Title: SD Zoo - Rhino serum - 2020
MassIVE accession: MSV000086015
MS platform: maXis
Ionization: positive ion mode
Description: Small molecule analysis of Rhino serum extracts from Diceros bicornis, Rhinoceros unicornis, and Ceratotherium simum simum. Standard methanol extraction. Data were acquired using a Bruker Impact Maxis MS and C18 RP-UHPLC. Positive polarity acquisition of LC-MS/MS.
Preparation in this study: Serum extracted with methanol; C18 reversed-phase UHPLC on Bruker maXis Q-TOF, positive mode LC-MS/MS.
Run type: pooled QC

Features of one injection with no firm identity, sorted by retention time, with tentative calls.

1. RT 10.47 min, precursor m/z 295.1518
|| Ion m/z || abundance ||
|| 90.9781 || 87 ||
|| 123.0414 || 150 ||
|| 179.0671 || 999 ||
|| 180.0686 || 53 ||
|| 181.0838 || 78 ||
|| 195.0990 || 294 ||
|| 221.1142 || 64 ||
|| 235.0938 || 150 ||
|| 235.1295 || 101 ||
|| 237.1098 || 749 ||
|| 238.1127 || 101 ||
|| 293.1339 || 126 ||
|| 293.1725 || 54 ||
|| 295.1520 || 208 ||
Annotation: Not annotated.

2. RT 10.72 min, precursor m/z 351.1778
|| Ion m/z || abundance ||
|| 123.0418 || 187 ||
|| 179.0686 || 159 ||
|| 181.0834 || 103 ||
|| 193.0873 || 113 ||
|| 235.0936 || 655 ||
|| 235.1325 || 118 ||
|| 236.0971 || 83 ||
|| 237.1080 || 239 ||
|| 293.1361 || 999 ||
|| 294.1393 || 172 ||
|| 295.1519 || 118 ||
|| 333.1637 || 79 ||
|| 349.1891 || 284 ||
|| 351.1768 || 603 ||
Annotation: Ion C17H28NaO6+, likely [M+Na]+ of C17H28O6; structure open. Estimated probability 0.83.

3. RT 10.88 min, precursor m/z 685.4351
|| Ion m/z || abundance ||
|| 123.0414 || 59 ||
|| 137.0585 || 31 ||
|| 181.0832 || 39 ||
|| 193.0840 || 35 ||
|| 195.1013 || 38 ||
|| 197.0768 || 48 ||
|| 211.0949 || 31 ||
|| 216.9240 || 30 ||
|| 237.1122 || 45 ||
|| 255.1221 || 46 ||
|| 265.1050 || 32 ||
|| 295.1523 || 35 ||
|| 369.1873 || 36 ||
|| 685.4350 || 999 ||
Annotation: Tentative composition C42H63NaO4P+. Another ion of the same compound would help confirm this.

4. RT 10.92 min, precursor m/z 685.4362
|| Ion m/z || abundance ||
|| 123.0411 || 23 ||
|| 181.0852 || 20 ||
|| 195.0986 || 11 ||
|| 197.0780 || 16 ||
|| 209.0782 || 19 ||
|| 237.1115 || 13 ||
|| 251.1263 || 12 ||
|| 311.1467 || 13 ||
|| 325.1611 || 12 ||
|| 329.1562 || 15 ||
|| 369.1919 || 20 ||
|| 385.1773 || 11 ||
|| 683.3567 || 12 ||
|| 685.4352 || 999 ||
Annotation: Tentative composition C42H63NaO4P+. Another ion of the same compound would help confirm this.

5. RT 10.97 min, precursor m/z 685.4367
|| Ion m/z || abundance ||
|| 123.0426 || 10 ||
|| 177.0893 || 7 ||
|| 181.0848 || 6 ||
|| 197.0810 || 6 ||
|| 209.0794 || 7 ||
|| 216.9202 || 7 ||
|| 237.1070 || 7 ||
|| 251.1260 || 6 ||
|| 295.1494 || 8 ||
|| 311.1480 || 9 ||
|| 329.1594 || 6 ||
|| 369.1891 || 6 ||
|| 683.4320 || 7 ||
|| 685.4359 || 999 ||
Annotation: Composition C42H63NaO4P+; not identified further. Another ion of the same compound would help confirm this.

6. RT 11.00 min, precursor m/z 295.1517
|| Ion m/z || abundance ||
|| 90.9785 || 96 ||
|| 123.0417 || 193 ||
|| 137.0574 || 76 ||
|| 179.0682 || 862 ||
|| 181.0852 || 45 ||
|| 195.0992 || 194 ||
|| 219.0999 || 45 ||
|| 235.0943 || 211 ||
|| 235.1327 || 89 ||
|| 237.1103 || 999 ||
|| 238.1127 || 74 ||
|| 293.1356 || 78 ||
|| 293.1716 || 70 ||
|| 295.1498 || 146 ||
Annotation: Fragment formulas: 237.1103 C11H18NaO4+, 235.0943 C11H16NaO4+, 195.0992 C9H16NaO3+, 179.0682 C8H12NaO3+. Tentative composition C14H24NaO5+. Estimated probability 0.80.
Structure candidates for C14H24O5 [M+Na]+, most likely first: 0.16 1,2-bis[(4S)-2,2-dimethyl-1,3-dioxolan-4-yl]but-3-en-2-ol, C=CC(O)(CC1COC(C)(C)O1)C1COC(C)(C)O1; 0.84 none of these

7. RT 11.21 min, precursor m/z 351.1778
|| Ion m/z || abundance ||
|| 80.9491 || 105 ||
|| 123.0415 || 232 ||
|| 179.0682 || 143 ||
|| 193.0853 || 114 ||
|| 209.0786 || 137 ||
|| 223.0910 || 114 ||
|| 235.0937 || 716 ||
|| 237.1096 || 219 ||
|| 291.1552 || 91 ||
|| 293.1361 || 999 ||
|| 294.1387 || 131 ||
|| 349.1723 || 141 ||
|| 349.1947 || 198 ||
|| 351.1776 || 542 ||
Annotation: Fragment formulas: 293.1361 C14H22NaO5+, 235.0937 C11H16NaO4+, 123.0415 C5H8NaO2+. Ion C17H28NaO6+, likely [M+Na]+ of C17H28O6; structure open. Estimated probability 0.82.

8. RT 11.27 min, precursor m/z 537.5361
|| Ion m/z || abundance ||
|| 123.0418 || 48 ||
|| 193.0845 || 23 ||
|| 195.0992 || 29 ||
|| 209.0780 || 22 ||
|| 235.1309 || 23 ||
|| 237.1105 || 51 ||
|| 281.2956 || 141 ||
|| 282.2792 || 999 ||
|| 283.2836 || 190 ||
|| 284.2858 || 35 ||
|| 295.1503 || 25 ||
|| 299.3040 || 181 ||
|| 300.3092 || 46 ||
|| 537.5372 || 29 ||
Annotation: Ion C34H69N2O2+, likely [M+H]+ of C34H68N2O2; structure open. This scan alone may not settle the call. Estimated probability 0.93.
Structure candidates for C34H68N2O2 [M+H]+, most likely first: 0.44 N-[2-(hexadecanoylamino)ethyl]hexadecanamide, CCCCCCCCCCCCCCCC(=O)NCCNC(=O)CCCCCCCCCCCCCCC; 0.56 none of these

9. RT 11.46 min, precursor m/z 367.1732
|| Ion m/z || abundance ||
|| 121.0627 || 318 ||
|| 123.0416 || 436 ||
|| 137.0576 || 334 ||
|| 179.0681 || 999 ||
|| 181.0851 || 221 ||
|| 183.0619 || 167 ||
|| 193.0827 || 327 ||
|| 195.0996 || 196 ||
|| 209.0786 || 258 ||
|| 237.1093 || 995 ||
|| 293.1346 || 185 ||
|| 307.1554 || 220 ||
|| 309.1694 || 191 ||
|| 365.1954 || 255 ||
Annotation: Ion C17H28NaO7+, likely [M+Na]+ of C17H28O7; structure open. This scan alone may not settle the call. Estimated probability 0.79.

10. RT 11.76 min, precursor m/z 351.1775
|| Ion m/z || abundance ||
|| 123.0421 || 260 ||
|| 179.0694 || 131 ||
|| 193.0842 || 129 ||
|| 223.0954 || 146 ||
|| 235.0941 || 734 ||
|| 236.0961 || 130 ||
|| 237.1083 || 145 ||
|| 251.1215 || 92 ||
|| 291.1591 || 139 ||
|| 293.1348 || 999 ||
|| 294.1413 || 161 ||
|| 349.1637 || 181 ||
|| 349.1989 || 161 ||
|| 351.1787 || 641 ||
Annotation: Tentative composition C17H28NaO6+. This scan alone may not settle the call.

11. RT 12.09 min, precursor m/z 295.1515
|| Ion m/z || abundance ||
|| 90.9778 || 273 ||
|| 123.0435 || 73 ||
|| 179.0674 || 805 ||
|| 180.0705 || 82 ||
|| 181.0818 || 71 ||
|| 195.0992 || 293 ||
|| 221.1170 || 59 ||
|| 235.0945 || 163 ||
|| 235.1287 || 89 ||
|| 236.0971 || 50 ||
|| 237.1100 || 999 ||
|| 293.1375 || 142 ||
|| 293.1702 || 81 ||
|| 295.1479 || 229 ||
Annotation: Fragment formulas: 237.1100 C11H18NaO4+, 235.0945 C11H16NaO4+, 221.1170 C13H17O3+, 195.0992 C9H16NaO3+, 179.0674 C8H12NaO3+, 123.0435 C7H7O2+. Tentative composition C14H24NaO5+. Estimated probability 0.80.
Structure candidates for C14H24O5 [M+Na]+, most likely first: 0.16 1,2-bis[(4S)-2,2-dimethyl-1,3-dioxolan-4-yl]but-3-en-2-ol, C=CC(O)(CC1COC(C)(C)O1)C1COC(C)(C)O1; 0.84 none of these

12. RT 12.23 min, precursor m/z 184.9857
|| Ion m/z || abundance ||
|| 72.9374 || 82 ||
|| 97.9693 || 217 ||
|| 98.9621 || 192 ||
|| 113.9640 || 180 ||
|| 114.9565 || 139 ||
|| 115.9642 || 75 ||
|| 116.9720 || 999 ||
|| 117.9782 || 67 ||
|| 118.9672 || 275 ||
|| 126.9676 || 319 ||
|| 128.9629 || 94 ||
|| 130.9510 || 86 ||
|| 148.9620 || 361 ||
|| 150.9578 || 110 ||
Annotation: Reads as inorganic or metal-containing ion. Estimated probability 0.80.
